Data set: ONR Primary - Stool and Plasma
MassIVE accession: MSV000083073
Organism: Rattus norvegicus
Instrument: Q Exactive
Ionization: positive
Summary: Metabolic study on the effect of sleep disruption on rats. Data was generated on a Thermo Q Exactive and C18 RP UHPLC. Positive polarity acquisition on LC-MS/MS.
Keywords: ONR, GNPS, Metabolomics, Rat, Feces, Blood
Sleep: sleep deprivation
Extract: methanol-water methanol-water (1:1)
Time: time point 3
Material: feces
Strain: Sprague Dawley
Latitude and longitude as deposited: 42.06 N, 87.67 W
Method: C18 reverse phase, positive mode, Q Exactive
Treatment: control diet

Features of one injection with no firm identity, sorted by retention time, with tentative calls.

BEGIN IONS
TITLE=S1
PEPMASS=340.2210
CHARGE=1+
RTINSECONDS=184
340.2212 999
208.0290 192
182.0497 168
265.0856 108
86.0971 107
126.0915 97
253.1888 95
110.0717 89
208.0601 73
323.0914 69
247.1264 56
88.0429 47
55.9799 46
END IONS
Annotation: Composition C15H31N3NaO4+; not identified further. Another ion of the same compound would help confirm this.

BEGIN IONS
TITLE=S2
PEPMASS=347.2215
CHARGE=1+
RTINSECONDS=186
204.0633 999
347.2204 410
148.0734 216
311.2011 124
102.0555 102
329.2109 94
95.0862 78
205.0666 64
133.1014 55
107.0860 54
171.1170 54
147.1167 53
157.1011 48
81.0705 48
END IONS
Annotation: Ion C21H31O4+, likely [M+H]+ of C21H30O4; structure open.

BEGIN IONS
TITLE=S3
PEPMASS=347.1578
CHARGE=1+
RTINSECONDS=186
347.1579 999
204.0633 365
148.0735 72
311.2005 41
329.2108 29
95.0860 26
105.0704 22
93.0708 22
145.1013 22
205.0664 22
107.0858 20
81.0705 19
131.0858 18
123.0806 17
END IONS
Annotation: Low-mass fragments fit 145.1013 C11H13+, 107.0858 C8H11+, 105.0704 C8H9+, 95.0860 C7H11+, 81.0705 C6H9+.

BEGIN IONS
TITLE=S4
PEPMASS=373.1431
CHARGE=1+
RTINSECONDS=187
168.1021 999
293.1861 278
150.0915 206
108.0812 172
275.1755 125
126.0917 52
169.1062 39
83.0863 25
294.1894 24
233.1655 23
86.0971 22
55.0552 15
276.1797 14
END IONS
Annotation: Mass differences fit SO3 to 293.1861. Low-mass fragments fit 150.0915 C9H12NO+, 126.0917 C7H12NO+, 108.0812 C7H10N+. Formula candidates: C16H25N2O6S+ 0.28.

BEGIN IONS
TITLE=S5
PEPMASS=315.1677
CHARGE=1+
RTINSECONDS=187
315.1673 999 C16H24N2NaO3+ precursor
297.1855 206
105.0704 172 C8H9+
157.1014 161 C12H13+
251.1792 140
131.0855 126 C10H11+
133.1016 89 C10H13+
119.0861 70 C9H11+
171.1168 67 C13H15+
81.0705 66 C6H9+
159.1165 66 C12H15+
145.1013 65 C11H13+
93.0704 64 C7H9+
148.0734 63 C7H11NNaO+
END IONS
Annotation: Tentative composition C16H24N2NaO3+. Another ion of the same compound would help confirm this.

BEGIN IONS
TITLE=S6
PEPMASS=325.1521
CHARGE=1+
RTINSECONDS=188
202.0840 999 C10H13NNaO2+
146.0578 226 C7H9NNaO+
164.0708 154 C9H10NO2+
325.1534 111 C17H22N2NaO3+ precursor
182.0815 93 C9H12NO3+
203.0873 54
126.0918 45 C7H12NO+
184.0733 42 C10H11NNaO+
136.0759 35
281.1640 35
86.0971 20
83.0861 19
70.0659 18
55.0551 17
END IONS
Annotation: Ion C17H22N2NaO3+, likely [M+Na]+ of C17H22N2O3; structure open.

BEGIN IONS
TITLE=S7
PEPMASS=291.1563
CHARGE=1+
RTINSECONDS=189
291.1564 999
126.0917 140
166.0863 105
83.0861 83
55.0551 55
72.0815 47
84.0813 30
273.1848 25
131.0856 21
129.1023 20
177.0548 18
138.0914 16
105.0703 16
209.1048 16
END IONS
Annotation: Low-mass fragments fit 138.0914 C8H12NO+, 129.1023 C6H13N2O+, 126.0917 C7H12NO+, 105.0703 C8H9+, 84.0813 C5H10N+, 83.0861 C6H11+, 72.0815 C4H10N+. Formula candidates: C13H19N6O2+ 0.23.

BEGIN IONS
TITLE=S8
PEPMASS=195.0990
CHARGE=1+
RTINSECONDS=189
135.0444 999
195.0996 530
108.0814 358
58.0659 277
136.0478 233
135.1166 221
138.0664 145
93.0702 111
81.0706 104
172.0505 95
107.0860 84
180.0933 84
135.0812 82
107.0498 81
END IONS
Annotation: Tentative composition C9H16NaO3+. Another ion of the same compound would help confirm this.
